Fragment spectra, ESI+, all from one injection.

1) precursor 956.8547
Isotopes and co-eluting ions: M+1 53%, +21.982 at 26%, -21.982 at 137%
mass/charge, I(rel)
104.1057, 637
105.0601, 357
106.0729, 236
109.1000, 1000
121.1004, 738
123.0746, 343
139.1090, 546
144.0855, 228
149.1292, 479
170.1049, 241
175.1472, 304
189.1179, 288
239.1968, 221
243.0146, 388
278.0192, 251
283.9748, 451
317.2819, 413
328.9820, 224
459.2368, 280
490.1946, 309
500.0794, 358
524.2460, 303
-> Small ions: 121.1004 C9H13+, 109.1000 C8H13+. No confident formula. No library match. RT 12.2 min. Collision energy 74.

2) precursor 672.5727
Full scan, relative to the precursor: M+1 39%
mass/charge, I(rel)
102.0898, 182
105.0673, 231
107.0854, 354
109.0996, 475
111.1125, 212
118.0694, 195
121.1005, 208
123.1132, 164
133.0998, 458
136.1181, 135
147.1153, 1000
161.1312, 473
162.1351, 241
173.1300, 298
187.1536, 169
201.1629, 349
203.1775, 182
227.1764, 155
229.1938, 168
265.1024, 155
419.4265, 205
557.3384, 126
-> Small ions: 161.1312 C12H17+, 133.0998 C10H13+, 121.1005 C9H13+. No confident formula. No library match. RT 12.2 min. Collision energy 51.

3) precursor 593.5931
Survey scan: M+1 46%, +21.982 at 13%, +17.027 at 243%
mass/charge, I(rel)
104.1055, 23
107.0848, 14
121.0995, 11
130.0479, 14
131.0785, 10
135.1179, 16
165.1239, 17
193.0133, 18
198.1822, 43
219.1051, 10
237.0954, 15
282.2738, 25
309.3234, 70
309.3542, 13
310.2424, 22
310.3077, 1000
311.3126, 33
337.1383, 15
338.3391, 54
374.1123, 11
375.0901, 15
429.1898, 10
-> Formula candidates: C38H77N2O2+, score 0.28. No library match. RT 12.4 min. Collision energy 45.

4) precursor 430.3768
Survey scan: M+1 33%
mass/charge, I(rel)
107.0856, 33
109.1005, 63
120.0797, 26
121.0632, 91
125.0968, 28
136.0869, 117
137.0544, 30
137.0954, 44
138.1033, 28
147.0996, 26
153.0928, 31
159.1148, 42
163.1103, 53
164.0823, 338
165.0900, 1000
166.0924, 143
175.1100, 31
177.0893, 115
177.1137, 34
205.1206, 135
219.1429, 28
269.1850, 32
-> Small ions: 165.0900 C10H13O2+, 163.1103 C11H15O+, 109.1005 C8H13+. No confident formula. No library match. RT 12.5 min. Collision energy 32.

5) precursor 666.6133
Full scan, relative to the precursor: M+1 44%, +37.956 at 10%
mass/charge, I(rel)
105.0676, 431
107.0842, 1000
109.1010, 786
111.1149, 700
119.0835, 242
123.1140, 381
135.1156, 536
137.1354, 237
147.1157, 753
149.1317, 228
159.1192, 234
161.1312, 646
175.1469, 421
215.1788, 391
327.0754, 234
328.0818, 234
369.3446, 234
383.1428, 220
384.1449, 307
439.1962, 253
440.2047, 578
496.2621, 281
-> Small ions: 161.1312 C12H17+, 149.1317 C11H17+, 147.1157 C11H15+, 135.1156 C10H15+, 109.1010 C8H13+. No confident formula. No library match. RT 12.8 min. Collision energy 51.

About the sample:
Sample origin: Homo sapiens
Mass spectrometer: Agilent 6550 QTOF
Material: follicular fluid
Method: RPLC positive mode
Sample: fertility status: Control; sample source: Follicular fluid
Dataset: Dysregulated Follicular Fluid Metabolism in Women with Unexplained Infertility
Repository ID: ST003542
